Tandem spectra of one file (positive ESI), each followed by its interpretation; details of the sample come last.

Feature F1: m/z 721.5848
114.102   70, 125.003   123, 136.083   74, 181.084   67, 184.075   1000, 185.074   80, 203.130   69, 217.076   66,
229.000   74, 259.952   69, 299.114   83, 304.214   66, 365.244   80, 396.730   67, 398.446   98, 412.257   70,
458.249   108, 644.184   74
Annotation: Peaks explained: 184.075 C12H10NO+, 181.084 C10H13O3+. Probably PC O-31:1, C39H78NO7P, as [M+NH4]+. (p = 0.76). tR 614 s.

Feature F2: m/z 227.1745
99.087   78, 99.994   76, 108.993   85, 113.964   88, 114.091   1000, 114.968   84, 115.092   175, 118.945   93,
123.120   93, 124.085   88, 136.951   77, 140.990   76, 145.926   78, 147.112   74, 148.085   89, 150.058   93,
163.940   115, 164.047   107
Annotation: Peaks explained: 147.112 C6H15N2O2+, 114.091 C6H12NO+. Tentative composition C12H23N2O2+. (p = 0.76). tR 153 s.

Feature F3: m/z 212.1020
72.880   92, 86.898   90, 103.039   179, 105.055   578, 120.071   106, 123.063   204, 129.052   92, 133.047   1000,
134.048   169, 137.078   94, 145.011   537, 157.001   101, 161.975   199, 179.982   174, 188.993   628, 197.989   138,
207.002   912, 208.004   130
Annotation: Peaks explained: 105.055 C4H9O3+, 103.039 C4H7O3+. Tentative composition C9H14N3O3+. Some main peaks are unassigned, so the spectrum may be mixed. tR 206 s.

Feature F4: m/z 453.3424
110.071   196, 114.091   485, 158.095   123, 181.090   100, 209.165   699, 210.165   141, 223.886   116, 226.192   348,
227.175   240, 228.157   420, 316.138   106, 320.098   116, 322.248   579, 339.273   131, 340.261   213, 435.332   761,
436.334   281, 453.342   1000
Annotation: Mass differences fit H2O to 435.332. The ion is C24H45N4O4+. A better scan would help confirm this. (p = 0.96). tR 159 s.

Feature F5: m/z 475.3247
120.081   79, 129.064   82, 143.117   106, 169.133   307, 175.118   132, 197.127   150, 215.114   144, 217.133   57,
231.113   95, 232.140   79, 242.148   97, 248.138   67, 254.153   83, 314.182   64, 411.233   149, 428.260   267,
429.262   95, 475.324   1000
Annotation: Low-mass fragments fit 120.081 C8H10N+. Commonly read as 120.081 (phenylalanine immonium), though other structures fit. tR 160 s.

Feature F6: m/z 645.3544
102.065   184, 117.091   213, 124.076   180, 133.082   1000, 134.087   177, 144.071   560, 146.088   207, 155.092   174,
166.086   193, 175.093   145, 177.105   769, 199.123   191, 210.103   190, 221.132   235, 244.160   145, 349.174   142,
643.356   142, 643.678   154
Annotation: Low-mass fragments fit 102.065 C3H8N3O+. tR 184 s.

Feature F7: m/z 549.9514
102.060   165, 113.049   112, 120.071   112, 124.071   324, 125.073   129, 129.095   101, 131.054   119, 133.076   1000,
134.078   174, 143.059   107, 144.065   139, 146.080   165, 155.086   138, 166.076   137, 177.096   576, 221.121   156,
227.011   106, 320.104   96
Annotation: Low-mass fragments fit 146.080 C6H12NO3+, 144.065 C6H10NO3+. tR 180 s.

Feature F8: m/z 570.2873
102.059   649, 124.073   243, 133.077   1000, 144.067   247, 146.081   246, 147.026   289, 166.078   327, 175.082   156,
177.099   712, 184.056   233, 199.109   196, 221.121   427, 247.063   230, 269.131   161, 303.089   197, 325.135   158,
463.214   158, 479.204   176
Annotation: Low-mass fragments fit 146.081 C6H12NO3+. tR 181 s.

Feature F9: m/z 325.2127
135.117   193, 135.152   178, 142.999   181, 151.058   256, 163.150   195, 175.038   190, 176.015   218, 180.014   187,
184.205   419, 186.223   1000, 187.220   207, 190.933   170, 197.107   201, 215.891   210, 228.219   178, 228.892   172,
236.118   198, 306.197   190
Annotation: The ion is C20H30NaO2+. This ion alone may not settle the call. Some main peaks are unassigned, so the spectrum may be mixed. tR 479 s.

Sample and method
Organism: Homo sapiens
Mass spectrometer: maXis
Study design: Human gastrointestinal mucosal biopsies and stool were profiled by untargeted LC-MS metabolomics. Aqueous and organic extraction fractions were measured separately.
Method: organic extract, maXis
Material: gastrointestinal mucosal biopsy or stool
Dataset: Human dataset
Repository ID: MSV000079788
